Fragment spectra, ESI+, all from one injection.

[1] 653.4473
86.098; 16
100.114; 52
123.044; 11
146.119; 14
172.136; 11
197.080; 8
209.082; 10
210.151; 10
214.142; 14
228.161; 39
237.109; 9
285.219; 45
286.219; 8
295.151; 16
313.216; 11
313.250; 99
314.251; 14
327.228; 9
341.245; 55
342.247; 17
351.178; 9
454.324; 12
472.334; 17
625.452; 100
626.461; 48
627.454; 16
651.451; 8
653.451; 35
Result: Mass differences fit CO to 625.452. Tentatively Sporidesmolide II, CCC(C)C1N=C(O)C(C(C)C)OC(=O)C(CC(C)C)N(C)C(=O)C(C(C)C)N=C(O)C(C(C)C)OC(=O)C(CC(C)C)N=C1O or a related isomer (C34H60N4O8, [M+H]+). Likely class: Peptidomimetics. tR 7.7 min.
Ranked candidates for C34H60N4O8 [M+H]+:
Sporidesmolide II, CCC(C)C1N=C(O)C(C(C)C)OC(=O)C(CC(C)C)N(C)C(=O)C(C(C)C)N=C(O)C(C(C)C)OC(=O)C(CC(C)C)N=C1O, p=0.41
CC(C)CC1NC(=O)C(C(C)C)NC(=O)C(C(C)C)OC(=O)C(CC(C)C)N(C)C(=O)C(C(C)C)NC(=O)C(CC(C)C)OC1=O, p=0.10
none of these, p=0.49

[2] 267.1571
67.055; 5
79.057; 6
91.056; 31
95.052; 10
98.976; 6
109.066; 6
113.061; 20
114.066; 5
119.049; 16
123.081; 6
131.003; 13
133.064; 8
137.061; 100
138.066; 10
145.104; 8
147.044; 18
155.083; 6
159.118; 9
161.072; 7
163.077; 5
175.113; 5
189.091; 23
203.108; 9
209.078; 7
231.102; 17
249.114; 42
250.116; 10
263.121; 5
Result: Ion formula probably C13H24NaO4+. tR 3.3 min.

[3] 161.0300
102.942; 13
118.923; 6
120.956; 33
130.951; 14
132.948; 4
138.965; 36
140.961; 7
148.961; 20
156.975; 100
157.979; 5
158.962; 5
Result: Likely inorganic or metal-containing ion. tR 0.2 min.

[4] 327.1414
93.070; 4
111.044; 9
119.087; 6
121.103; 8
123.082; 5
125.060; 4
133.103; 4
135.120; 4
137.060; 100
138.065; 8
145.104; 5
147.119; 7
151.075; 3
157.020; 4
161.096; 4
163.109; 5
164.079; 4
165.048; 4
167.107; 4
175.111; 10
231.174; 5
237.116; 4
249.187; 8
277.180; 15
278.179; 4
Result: Low-mass fragments fit 121.103 C9H13+, 119.087 C9H11+. Ranked ion formulas (unconfirmed): C14H24NaO7+ (77% of fragment height). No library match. tR 6.0 min.

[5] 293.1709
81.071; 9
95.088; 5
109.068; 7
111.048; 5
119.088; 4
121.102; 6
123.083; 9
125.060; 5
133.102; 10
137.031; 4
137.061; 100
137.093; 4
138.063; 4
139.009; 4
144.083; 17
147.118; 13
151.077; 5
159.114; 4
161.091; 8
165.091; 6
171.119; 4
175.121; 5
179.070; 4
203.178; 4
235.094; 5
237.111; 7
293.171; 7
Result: Low-mass fragments fit 123.083 C8H11O+, 121.102 C9H13+, 81.071 C6H9+. Ranked ion formulas (unconfirmed): C12H25N2O6+ (83% of fragment height). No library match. tR 5.2 min.

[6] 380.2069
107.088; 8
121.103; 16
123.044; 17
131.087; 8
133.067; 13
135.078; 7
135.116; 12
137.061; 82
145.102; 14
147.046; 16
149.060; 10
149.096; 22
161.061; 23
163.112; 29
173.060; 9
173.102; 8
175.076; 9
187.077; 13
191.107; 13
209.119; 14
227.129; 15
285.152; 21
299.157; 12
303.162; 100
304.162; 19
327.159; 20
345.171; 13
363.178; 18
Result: Mass differences fit H2O + NH3 to 345.171. Low-mass fragments fit 131.087 C10H11+, 121.103 C9H13+. Ranked ion formulas (unconfirmed): C20H30NO6+ (87% of fragment height). If right, neutral C20H26O6, [M+NH4]+. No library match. tR 4.0 min.

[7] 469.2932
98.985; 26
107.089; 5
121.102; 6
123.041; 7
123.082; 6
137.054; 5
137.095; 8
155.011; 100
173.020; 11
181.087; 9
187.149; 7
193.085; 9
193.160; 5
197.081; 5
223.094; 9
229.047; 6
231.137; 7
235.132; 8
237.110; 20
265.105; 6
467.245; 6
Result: A weak lead: LPG O-16:1, C22H45O8P, [M+H]+. tR 7.0 min.

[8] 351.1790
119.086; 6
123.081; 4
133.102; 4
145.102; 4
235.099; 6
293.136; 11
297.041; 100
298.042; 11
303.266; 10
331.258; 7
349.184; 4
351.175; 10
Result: Ion formula probably C17H28NaO6+. This spectrum alone may not be enough to confirm it. Some main peaks are unassigned, so the spectrum may be mixed. tR 6.2 min.

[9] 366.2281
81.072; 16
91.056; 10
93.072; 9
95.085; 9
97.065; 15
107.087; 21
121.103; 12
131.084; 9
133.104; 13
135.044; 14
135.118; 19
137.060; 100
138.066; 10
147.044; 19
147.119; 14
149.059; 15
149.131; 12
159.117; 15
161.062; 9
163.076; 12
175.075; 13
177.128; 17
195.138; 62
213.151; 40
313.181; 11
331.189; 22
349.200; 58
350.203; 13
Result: Ion C20H32NO5+, likely [M+NH4]+ of C20H28O5; structure open. tR 4.0 min.

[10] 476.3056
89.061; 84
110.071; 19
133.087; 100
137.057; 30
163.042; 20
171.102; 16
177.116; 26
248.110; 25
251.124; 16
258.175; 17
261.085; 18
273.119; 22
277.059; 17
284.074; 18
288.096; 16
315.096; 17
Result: Ion formula probably C20H46NO11+. tR 3.2 min.

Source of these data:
Organism or sample type: Ceratotherium simum simum
Instrument: maXis
Study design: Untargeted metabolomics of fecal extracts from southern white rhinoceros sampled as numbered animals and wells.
Extract: methanol
Material: feces
Method: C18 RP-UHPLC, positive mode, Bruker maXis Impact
Data set: SD Zoo - TheWilds - Maxis
Repository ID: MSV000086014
